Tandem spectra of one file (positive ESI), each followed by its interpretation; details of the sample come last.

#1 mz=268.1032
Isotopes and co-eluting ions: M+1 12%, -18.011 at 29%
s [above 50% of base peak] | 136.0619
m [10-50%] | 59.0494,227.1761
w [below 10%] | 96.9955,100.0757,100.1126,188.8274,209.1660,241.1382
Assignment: Tentatively Adenosine, Nc1ncnc2c1ncn2C1OC(CO)C(O)C1O or a related isomer (C10H13N5O4, [M+H]+). This scan alone may not settle the call. (p = 0.56). Retention time: 267 s. Collision energy 40.
Peak formulas, by exact mass: 59.0494: C3H7O+ | 100.0757: C5H10NO+ | 136.0619: C5H6N5+
Ranked candidates for C10H13N5O4 [M+H]+: Adenosine, Nc1ncnc2c1ncn2C1OC(CO)C(O)C1O: 0.25 | none of these: 0.75

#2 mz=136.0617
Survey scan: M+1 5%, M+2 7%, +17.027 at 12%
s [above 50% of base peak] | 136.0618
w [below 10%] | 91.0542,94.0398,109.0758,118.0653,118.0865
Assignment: Ion formula probably C5H6N5+. Retention time: 263 s. Collision energy 40.

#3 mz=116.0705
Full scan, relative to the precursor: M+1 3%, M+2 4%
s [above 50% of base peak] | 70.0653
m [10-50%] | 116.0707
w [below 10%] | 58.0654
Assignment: Likely Proline, O=C(O)C1CCCN1 or a close isomer (C5H9NO2, [M+H]+). Class: Carboxylic acids and derivatives. (p = 0.84). Retention time: 261 s. Collision energy 40.
Peak formulas, by exact mass: 58.0654: C3H8N+ (C2H2O2 lost) | 70.0653: C4H8N+ (CH2O2 lost) | 116.0707: C5H10NO2+ precursor
Ranked candidates for C5H9NO2 [M+H]+: Proline, O=C(O)C1CCCN1: 0.49 | none of these: 0.51

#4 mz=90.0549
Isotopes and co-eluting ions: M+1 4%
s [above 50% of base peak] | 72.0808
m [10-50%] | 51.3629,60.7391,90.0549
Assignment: Ion formula C3H8NO2+; adduct and structure open. This scan alone may not settle the call. Some main peaks are unassigned, so the spectrum may be mixed. Retention time: 270 s. Collision energy 40.

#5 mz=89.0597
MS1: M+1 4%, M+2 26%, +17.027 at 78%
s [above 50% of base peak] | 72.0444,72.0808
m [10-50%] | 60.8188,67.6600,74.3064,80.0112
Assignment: Ion formula probably C4H9O2+. This scan alone may not settle the call. Some main peaks are unassigned, so the spectrum may be mixed. Retention time: 273 s. Collision energy 40.

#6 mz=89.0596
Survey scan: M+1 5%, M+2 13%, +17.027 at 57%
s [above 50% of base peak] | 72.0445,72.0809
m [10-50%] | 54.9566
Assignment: Ion formula probably C4H9O2+. May be an in-source fragment. Some main peaks are unassigned, so the spectrum may be mixed. Retention time: 261 s. Collision energy 40.

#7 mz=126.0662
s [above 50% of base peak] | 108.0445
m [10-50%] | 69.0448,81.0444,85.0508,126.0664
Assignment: Ion formula probably C5H8N3O+. This scan alone may not settle the call. The spectrum may be mixed. Retention time: 275 s. Collision energy 40.

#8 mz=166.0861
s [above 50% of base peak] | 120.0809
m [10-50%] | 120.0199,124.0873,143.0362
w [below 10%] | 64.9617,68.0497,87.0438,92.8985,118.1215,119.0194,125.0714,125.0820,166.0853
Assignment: Likely Phenylalanine, NC(Cc1ccccc1)C(=O)O (C9H11NO2, [M+H]+). Class: Carboxylic acids and derivatives. This scan alone may not settle the call. (p = 0.84) The spectrum may be mixed. Retention time: 268 s. Collision energy 40.
Peak formulas, by exact mass: 68.0497: C4H6N+ (C5H6O2 lost) | 87.0438: C4H7O2+ (C5H5N lost) | 120.0199: C7H4O2+• | 120.0809: C8H10N+ phenylalanine immonium | 166.0853: C9H12NO2+ precursor
Ranked candidates for C9H11NO2 [M+H]+: Phenylalanine, NC(Cc1ccccc1)C(=O)O: 0.84 | none of these: 0.16

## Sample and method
Species: Mus musculus
Instrument: Thermo Q Exactive Plus Orbitrap
Genotype: ApoE knockout
Treatment: untreated
Material: bone marrow-derived macrophages
Sample: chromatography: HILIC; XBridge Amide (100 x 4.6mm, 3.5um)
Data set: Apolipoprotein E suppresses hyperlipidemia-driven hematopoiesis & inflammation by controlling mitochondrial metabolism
